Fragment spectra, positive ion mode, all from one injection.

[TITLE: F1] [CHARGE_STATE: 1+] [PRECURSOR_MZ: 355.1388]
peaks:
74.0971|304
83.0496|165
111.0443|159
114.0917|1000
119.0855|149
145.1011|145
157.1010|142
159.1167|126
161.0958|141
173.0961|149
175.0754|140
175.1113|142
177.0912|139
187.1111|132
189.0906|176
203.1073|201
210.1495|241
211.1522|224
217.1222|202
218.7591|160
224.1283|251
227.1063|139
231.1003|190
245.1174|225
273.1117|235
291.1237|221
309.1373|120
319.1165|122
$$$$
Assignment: Ion C17H23O8+, likely [M+H]+ of C17H22O8; structure open. RT = 247 s.
Peaks: m/z 291.1237 C16H19O5+; m/z 245.1174 C15H17O3+; m/z 217.1222 C14H17O2+; m/z 203.1073 C13H15O2+; m/z 189.0906 C12H13O2+; m/z 177.0912 C11H13O2+; m/z 175.0754 C11H11O2+; m/z 173.0961 C12H13O+; m/z 161.0958 C11H13O+; m/z 159.1167 C12H15+; m/z 157.1010 C12H13+; m/z 145.1011 C11H13+; m/z 119.0855 C9H11+; m/z 111.0443 C6H7O2+; m/z 83.0496 C5H7O+

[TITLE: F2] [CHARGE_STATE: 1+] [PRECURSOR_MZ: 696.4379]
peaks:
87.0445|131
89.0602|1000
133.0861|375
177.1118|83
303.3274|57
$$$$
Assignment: Likely HO-PEG15-OH, OCCOCCOCCOCCOCCOCCOCCOCCOCCOCCOCCOCCOCCOCCOCCO (C30H62O16, [M+NH4]+). Likely class: Organooxygen compounds. RT = 253 s.
Peaks: m/z 177.1118 C8H17O4+ from *CCOCCOCCOCCO; m/z 133.0861 C6H13O3+ from *CCOCCOCCO; m/z 89.0602 C4H9O2+ from *CCOCCO; m/z 87.0445 C4H7O2+
Possible structures for C30H62O16 [M+NH4]+ (probability): HO-PEG15-OH, OCCOCCOCCOCCOCCOCCOCCOCCOCCOCCOCCOCCOCCOCCOCCO, p=89%; not listed, p=11%

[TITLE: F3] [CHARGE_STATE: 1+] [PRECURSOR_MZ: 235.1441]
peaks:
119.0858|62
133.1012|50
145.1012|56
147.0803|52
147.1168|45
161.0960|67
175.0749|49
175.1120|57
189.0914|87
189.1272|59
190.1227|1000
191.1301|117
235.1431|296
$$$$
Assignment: Ion C13H19N2O2+, likely [M+H]+ of C13H18N2O2; structure open. RT = 251 s.
Peaks: m/z 235.1431 C13H19N2O2+ (precursor); m/z 191.1301 C12H17NO+•; m/z 190.1227 C12H16NO+; m/z 189.0914 C12H13O2+; m/z 175.1120 C12H15O+; m/z 161.0960 C11H13O+; m/z 147.1168 C11H15+; m/z 147.0803 C10H11O+; m/z 145.1012 C11H13+; m/z 133.1012 C10H13+; m/z 119.0858 C9H11+

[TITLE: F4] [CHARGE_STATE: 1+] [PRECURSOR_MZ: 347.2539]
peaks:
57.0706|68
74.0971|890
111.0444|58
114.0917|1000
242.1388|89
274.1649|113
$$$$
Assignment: Ion formula probably C17H35N2O5+. RT = 244 s.
Peaks: m/z 274.1649 C13H24NO5+; m/z 114.0917 C6H12NO+; m/z 111.0444 C6H7O2+; m/z 74.0971 C4H12N+; m/z 57.0706 C4H9+

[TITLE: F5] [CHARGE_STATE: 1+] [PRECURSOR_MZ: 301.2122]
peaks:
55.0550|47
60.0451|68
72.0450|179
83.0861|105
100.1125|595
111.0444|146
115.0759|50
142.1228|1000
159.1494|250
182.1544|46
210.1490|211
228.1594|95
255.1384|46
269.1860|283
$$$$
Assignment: Ion C15H29N2O4+, likely [M+H]+ of C15H28N2O4; structure open. RT = 252 s.
Peaks: m/z 269.1860 C14H25N2O3+; m/z 228.1594 C12H22NO3+; m/z 210.1490 C12H20NO2+; m/z 182.1544 C11H20NO+; m/z 159.1494 C8H19N2O+; m/z 142.1228 C8H16NO+; m/z 115.0759 C6H11O2+; m/z 111.0444 C6H7O2+; m/z 100.1125 C6H14N+; m/z 83.0861 C6H11+; m/z 72.0450 C3H6NO+; m/z 60.0451 C2H6NO+; m/z 55.0550 C4H7+
Possible structures for C15H28N2O4 [M+H]+ (probability): CC(=O)NCCCCCCNC(=O)CCCCCC(=O)O (in silico), p=13%; not listed, p=87%

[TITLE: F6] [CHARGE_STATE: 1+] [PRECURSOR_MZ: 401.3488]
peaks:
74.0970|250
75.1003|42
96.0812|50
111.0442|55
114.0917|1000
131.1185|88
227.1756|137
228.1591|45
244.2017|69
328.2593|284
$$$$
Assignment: By mass alone: 131.1185 C6H15N2O+, 114.0917 C6H12NO+, 111.0442 C6H7O2+, 74.0970 C4H12N+. Formula candidates: C21H45N4O3+ 0.09. RT = 249 s

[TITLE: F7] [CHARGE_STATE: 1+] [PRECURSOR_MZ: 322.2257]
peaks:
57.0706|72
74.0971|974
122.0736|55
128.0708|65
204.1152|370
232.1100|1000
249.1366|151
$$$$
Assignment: By mass alone: 74.0971 C4H12N+. Formula candidates: C15H33ClN3O2+ 0.11. RT = 242 s

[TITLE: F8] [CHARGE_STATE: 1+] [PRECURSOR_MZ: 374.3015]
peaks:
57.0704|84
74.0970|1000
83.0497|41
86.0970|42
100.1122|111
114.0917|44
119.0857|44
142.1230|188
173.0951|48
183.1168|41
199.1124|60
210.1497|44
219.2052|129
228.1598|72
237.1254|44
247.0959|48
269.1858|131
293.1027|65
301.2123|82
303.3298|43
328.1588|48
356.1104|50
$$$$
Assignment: By mass alone: 142.1230 C8H16NO+, 100.1122 C6H14N+, 74.0970 C4H12N+, 57.0704 C4H9+. RT = 252 s

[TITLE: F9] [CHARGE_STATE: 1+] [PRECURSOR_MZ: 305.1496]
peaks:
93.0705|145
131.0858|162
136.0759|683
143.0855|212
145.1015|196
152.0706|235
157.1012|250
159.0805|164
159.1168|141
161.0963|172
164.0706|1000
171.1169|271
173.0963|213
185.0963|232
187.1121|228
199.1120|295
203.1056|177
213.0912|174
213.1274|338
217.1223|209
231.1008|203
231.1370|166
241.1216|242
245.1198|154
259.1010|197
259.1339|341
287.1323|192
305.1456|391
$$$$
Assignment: Ion formula probably C16H21N2O4+. This spectrum alone may not be enough to confirm it. RT = 250 s.
Peaks: m/z 217.1223 C14H17O2+; m/z 213.1274 C15H17O+; m/z 213.0912 C14H13O2+; m/z 199.1120 C14H15O+; m/z 187.1121 C13H15O+; m/z 185.0963 C13H13O+; m/z 173.0963 C12H13O+; m/z 171.1169 C13H15+; m/z 164.0706 C9H10NO2+; m/z 161.0963 C11H13O+; m/z 159.1168 C12H15+; m/z 159.0805 C11H11O+; m/z 157.1012 C12H13+; m/z 152.0706 C8H10NO2+; m/z 145.1015 C11H13+; m/z 143.0855 C11H11+; m/z 136.0759 C8H10NO+; m/z 131.0858 C10H11+; m/z 93.0705 C7H9+

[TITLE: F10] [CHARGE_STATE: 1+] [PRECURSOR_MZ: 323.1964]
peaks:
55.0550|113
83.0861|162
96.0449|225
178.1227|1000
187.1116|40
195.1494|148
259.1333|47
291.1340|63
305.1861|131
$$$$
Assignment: The ion is C17H27N2O4+. A better scan would help confirm this. RT = 246 s.
Peaks: m/z 305.1861 C17H25N2O3+; m/z 259.1333 C16H19O3+; m/z 195.1494 C11H19N2O+; m/z 187.1116 C13H15O+; m/z 178.1227 C11H16NO+; m/z 96.0449 C5H6NO+; m/z 83.0861 C6H11+; m/z 55.0550 C4H7+

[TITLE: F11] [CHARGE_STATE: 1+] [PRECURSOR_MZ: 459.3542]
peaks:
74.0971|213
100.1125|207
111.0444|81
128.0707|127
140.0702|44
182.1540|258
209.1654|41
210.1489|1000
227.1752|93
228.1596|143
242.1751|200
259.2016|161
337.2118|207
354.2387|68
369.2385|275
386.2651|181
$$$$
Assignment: By mass alone: 128.0707 C6H10NO2+, 111.0444 C6H7O2+, 100.1125 C6H14N+, 74.0971 C4H12N+. Formula candidates: C23H47N4O5+ 0.25. RT = 247 s

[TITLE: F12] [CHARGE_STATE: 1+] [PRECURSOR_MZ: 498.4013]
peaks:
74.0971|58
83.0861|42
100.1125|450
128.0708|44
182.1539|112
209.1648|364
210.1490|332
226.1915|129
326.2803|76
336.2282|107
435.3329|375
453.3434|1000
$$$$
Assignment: By mass alone: 100.1125 C6H14N+, 74.0971 C4H12N+. RT = 244 s

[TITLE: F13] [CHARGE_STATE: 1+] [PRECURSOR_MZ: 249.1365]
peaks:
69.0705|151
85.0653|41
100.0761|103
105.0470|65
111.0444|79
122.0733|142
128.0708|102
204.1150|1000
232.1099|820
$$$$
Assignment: Ion C11H22ClN2O2+, likely [M+H]+ of C11H21ClN2O2; structure open. Likely class: Fatty Acyls. RT = 241 s.
Peaks: m/z 232.1099 C11H19ClNO2+; m/z 204.1150 C10H19ClNO+; m/z 128.0708 C6H10NO2+; m/z 122.0733 C5H13ClN+; m/z 111.0444 C6H7O2+; m/z 105.0470 C5H10Cl+; m/z 100.0761 C5H10NO+; m/z 85.0653 C5H9O+; m/z 69.0705 C5H9+
Possible structures for C11H21ClN2O2 [M+H]+ (probability): NC(=O)CCCCC(=O)NCCCCCCl (in silico), p=21%; not listed, p=79%

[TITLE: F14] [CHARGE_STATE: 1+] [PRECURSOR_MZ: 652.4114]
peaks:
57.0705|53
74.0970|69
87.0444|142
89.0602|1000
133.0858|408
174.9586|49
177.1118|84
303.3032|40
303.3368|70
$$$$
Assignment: Likely HO-PEG14-OH, OCCOCCOCCOCCOCCOCCOCCOCCOCCOCCOCCOCCOCCOCCO (C28H58O15, [M+NH4]+). Likely class: Organooxygen compounds. RT = 245 s.
Peaks: m/z 177.1118 C8H17O4+ from *CCOCCOCCOCCO; m/z 133.0858 C6H13O3+ from *CCOCCOCCO; m/z 89.0602 C4H9O2+ from *CCOCCO; m/z 87.0444 C4H7O2+; m/z 57.0705 C4H9+
Possible structures for C28H58O15 [M+NH4]+ (probability): HO-PEG14-OH, OCCOCCOCCOCCOCCOCCOCCOCCOCCOCCOCCOCCOCCOCCO, p=84%; not listed, p=16%

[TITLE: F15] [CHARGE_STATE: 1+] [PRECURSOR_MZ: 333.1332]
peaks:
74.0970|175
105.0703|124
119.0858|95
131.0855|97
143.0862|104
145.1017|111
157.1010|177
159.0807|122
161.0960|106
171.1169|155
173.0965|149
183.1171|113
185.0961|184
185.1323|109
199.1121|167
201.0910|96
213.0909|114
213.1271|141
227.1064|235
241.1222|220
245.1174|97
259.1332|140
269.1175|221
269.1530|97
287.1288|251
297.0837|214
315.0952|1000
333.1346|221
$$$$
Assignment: Ion C18H21O6+, likely [M+H]+ of C18H20O6; structure open. RT = 253 s.
Peaks: m/z 333.1346 C18H21O6+ (precursor); m/z 287.1288 C17H19O4+; m/z 269.1175 C17H17O3+; m/z 259.1332 C16H19O3+; m/z 245.1174 C15H17O3+; m/z 241.1222 C16H17O2+; m/z 227.1064 C15H15O2+; m/z 213.1271 C15H17O+; m/z 213.0909 C14H13O2+; m/z 201.0910 C13H13O2+; m/z 199.1121 C14H15O+; m/z 185.1323 C14H17+; m/z 185.0961 C13H13O+; m/z 183.1171 C14H15+; m/z 173.0965 C12H13O+; m/z 171.1169 C13H15+; m/z 161.0960 C11H13O+; m/z 159.0807 C11H11O+; m/z 157.1010 C12H13+; m/z 145.1017 C11H13+; m/z 143.0862 C11H11+; m/z 131.0855 C10H11+; m/z 119.0858 C9H11+; m/z 105.0703 C8H9+

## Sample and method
Source given for the study: environmental samples
MS platform: Q Exactive HF
Preparation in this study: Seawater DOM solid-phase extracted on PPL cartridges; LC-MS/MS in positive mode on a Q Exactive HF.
Method: LC-MS/MS positive mode, Q Exactive HF
Setting: incubation experiment E1
Extract: PPL solid-phase extraction
Material: seawater dissolved organic matter
Study: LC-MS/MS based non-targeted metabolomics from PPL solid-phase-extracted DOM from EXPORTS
